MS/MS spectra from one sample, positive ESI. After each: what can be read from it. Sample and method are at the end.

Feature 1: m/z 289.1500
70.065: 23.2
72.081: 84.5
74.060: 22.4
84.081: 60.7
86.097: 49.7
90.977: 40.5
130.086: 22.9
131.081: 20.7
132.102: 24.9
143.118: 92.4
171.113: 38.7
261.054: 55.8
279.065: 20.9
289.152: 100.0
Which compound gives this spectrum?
C14H22N2NaO3+; most likely C14H22N2O3 as [M+Na]+. No structure assigned. Another ion of the same compound would help confirm this. Elutes at 57 s.
Peaks: 289.152 = C14H22N2NaO3+ (precursor); 143.118 = C7H15N2O+ (C7H7NaO2 lost); 132.102 = C6H14NO2+ (C8H8NNaO lost); 131.081 = C5H11N2O2+ (C9H11NaO lost); 130.086 = C6H12NO2+ (C8H10NNaO lost); 86.097 = C5H12N+; 84.081 = C5H10N+; 74.060 = C3H8NO+; 72.081 = C4H10N+; 70.065 = C4H8N+

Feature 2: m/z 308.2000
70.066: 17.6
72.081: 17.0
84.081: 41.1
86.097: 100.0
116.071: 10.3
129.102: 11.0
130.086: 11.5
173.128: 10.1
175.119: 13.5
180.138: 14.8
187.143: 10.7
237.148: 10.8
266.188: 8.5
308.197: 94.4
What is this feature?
Fragments with one fitting formula: 116.071 C5H10NO2+, 86.097 C5H12N+, 84.081 C5H10N+, 72.081 C4H10N+, 70.066 C4H8N+. Possible markers: 86.097 (leucine or isoleucine immonium), 84.081 (lysine or pipecolate immonium), 70.066 (proline immonium). Elutes at 58 s.

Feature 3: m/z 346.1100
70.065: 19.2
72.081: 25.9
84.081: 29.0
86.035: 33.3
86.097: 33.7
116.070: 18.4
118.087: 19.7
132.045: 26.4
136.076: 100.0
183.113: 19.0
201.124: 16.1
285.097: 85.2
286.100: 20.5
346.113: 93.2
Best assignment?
Fragments with one fitting formula: 118.087 C5H12NO2+, 116.070 C5H10NO2+, 86.097 C5H12N+, 84.081 C5H10N+, 72.081 C4H10N+, 70.065 C4H8N+. Possible markers: 86.097 (leucine or isoleucine immonium), 84.081 (lysine or pipecolate immonium), 70.065 (proline immonium). Elutes at 59 s.

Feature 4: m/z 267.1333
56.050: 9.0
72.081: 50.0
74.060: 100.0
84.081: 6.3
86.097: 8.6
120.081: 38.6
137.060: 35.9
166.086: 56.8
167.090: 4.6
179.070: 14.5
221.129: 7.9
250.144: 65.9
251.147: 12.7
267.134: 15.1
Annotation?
[M+H]+ of C13H18N2O4; probably H-Thr-Phe-OH, CC(O)C(N)C(=O)NC(Cc1ccccc1)C(=O)O or a near isomer. Elutes at 60 s.
Peaks: 267.134 = C13H19N2O4+ (precursor); 221.129 = C12H17N2O2+ (CH2O2 lost); 179.070 = C10H11O3+ (C3H8N2O lost); 166.086 = C9H12NO2+ (C4H7NO2 lost); 137.060 = C8H9O2+ (C5H10N2O2 lost); 120.081 = C8H10N+ (C5H9NO4 lost); 86.097 = C5H12N+ (C8H7NO4 lost); 84.081 = C5H10N+ (C8H9NO4 lost); 74.060 = C3H8NO+ (C10H11NO3 lost); 72.081 = C4H10N+ (C9H9NO4 lost); 56.050 = C3H6N+
Structure candidates for C13H18N2O4 [M+H]+, most likely first: H-Thr-Phe-OH, CC(O)C(N)C(=O)NC(Cc1ccccc1)C(=O)O, p=81%; none of these, p=19%

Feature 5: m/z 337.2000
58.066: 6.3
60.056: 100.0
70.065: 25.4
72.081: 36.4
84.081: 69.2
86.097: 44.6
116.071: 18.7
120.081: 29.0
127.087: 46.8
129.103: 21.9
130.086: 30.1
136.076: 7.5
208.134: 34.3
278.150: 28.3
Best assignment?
Fragments with one fitting formula: 120.081 C8H10N+, 116.071 C5H10NO2+, 86.097 C5H12N+, 84.081 C5H10N+, 72.081 C4H10N+, 70.065 C4H8N+, 58.066 C3H8N+. Possible markers: 120.081 (phenylalanine immonium), 86.097 (leucine or isoleucine immonium), 84.081 (lysine or pipecolate immonium). Elutes at 61 s.

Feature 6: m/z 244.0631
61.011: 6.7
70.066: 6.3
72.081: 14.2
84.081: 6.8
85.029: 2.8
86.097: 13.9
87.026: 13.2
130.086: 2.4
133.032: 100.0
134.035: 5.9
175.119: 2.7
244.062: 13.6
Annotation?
Tentative formulas, best first: C10H14NO4S+ (86% of fragment height). The first would be C10H13NO4S as [M+H]+. If C10H14NO4S+: fragment formulas: 133.032 C5H9O2S+, 87.026 C4H7S+, 84.081 C5H10N+, 72.081 C4H10N+, 70.066 C4H8N+, 61.011 C2H5S+. Elutes at 62 s.

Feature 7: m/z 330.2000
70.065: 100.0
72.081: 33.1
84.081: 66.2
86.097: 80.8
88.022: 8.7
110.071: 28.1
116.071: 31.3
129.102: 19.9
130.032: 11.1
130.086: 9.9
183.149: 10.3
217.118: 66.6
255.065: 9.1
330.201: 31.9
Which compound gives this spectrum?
Tentative composition C15H28N3O5+. Elutes at 63 s.
Peaks: 330.201 = C15H28N3O5+ (precursor); 217.118 = C9H17N2O4+ (C6H11NO lost); 183.149 = C10H19N2O+ (C5H9NO4 lost); 130.086 = C6H12NO2+; 129.102 = C6H13N2O+; 116.071 = C5H10NO2+; 110.071 = C5H8N3+; 86.097 = C5H12N+; 84.081 = C5H10N+; 72.081 = C4H10N+; 70.065 = C4H8N+
Structure candidates for C15H27N3O5 [M+H]+, most likely first: Ile-Pro-Thr, CCC(C)C(N)C(=O)N1CCCC1C(=O)NC(C(=O)O)C(C)O, p=7%; Leu-Pro-Thr, CC(C)CC(N)C(=O)N1CCCC1C(=O)NC(C(=O)O)C(C)O, p=3%; none of these, p=90%

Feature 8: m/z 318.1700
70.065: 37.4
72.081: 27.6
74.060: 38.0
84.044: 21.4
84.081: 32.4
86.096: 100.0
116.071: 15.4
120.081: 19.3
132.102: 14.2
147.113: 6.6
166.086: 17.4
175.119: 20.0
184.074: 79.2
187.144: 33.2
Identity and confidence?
Tentative formulas, best first: C18H24NO4+ (85% of fragment height). If C18H24NO4+: main product ions: 166.086 C9H12NO2+, 132.102 C6H14NO2+, 120.081 C8H10N+, 116.071 C5H10NO2+, 86.096 C5H12N+, 84.081 C5H10N+, 84.044 C4H6NO+, 74.060 C3H8NO+, 72.081 C4H10N+, 70.065 C4H8N+. Elutes at 66 s.

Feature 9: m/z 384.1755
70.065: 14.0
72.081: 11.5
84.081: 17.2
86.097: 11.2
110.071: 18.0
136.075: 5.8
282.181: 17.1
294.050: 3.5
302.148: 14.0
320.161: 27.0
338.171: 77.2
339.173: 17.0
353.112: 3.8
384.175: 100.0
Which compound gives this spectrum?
Tentative composition C15H27N3NaO7+. Another ion of the same compound would help confirm this. Elutes at 66 s.
Peaks: 384.175 = C15H27N3NaO7+ (precursor); 338.171 = C14H25N3NaO5+ (CH2O2 lost); 136.075 = C8H10NO+; 110.071 = C5H8N3+; 86.097 = C5H12N+; 84.081 = C5H10N+; 72.081 = C4H10N+; 70.065 = C4H8N+

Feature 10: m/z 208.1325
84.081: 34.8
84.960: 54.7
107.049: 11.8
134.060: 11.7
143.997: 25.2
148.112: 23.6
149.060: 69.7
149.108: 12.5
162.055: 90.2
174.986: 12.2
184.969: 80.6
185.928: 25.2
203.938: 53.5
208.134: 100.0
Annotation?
Tentative composition C12H18NO2+. The call may need more than this one scan. Much of the strong signal is not assigned to this ion. Elutes at 67 s.

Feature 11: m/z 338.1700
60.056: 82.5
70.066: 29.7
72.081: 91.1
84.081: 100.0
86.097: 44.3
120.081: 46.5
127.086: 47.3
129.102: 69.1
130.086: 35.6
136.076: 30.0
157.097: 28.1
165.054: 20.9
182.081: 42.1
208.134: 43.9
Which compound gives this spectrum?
Tentatively Val-Gly-Tyr, CC(C)C(N)C(=O)NCC(=O)NC(Cc1ccc(O)cc1)C(=O)O or a related isomer (C16H23N3O5, [M+H]+). Elutes at 68 s.
Peaks: 208.134 = C12H18NO2+ (C4H6N2O3 lost); 182.081 = C9H12NO3+ (C7H12N2O2 lost); 165.054 = C9H9O3+ (C7H15N3O2 lost); 157.097 = C7H13N2O2+ (C9H11NO3 lost); 136.076 = C8H10NO+; 130.086 = C6H12NO2+; 129.102 = C6H13N2O+; 127.086 = C6H11N2O+; 120.081 = C8H10N+; 86.097 = C5H12N+; 84.081 = C5H10N+; 72.081 = C4H10N+; 70.066 = C4H8N+
Structure candidates for C16H23N3O5 [M+H]+, most likely first: Val-Gly-Tyr, CC(C)C(N)C(=O)NCC(=O)NC(Cc1ccc(O)cc1)C(=O)O, p=33%; Gly-Val-Tyr, CC(C)C(NC(=O)CN)C(=O)NC(Cc1ccc(O)cc1)C(=O)O, p=8%; none of these, p=59%

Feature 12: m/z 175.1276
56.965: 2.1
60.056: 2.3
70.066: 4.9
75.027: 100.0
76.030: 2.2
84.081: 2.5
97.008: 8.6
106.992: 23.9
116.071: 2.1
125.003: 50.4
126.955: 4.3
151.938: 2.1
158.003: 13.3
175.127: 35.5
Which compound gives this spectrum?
C8H19N2S+; most likely C8H18N2S as [M+H]+. No structure assigned. Elutes at 68 s.
Peaks: 175.127 = C8H19N2S+ (precursor); 75.027 = C3H7S+ (C5H12N2 lost); 70.066 = C4H8N+ (C4H11NS lost)
Structure candidates for C8H18N2S [M+H]+, most likely first: N-(2-methylsulfanylethyl)piperidin-4-amine, CSCCNC1CCNCC1, p=39%; none of these, p=61%

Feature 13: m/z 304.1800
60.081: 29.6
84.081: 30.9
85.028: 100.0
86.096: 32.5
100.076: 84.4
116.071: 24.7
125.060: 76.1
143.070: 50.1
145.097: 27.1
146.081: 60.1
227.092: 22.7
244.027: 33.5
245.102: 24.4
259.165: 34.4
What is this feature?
Fragments with one fitting formula: 145.097 C6H13N2O2+, 116.071 C5H10NO2+, 86.096 C5H12N+, 85.028 C4H5O2+, 84.081 C5H10N+, 60.081 C3H10N+. Possible markers: 86.096 (leucine or isoleucine immonium), 85.028 (the acylcarnitine marker), 84.081 (lysine or pipecolate immonium). Elutes at 69 s.

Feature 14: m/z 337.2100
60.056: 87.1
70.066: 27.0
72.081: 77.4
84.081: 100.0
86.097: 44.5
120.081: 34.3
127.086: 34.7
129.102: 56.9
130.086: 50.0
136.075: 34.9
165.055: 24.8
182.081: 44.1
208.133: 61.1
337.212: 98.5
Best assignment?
Tentative composition C18H29N2O4+. Elutes at 69 s.
Peaks: 337.212 = C18H29N2O4+ (precursor); 208.133 = C12H18NO2+ (C6H11NO2 lost); 182.081 = C9H12NO3+ (C9H17NO lost); 165.055 = C9H9O3+ (C9H20N2O lost); 136.075 = C8H10NO+; 130.086 = C6H12NO2+; 129.102 = C6H13N2O+; 127.086 = C6H11N2O+; 120.081 = C8H10N+; 86.097 = C5H12N+; 84.081 = C5H10N+; 72.081 = C4H10N+; 70.066 = C4H8N+

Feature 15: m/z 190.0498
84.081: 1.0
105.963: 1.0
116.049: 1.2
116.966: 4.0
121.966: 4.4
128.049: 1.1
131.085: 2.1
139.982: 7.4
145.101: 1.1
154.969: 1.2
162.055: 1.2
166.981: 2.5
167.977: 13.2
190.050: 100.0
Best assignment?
Tentative composition C10H8NO3+. Elutes at 70 s.

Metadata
Organism: Mus musculus
Acquired on: Q Exactive
Preparation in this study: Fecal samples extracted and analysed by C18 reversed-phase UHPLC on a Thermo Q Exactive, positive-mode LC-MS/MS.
Treatment: control (no sleep disruption)
Material: feces
Time: before sleep disruption
Strain: C57BL/6N
Medium: regular chow diet
Method: C18 RP UHPLC, Q Exactive, positive mode
Latitude and longitude as deposited: 42.06 N, 87.67 W
Project: ONR MouseStudy
Tags: Sleep Disruption
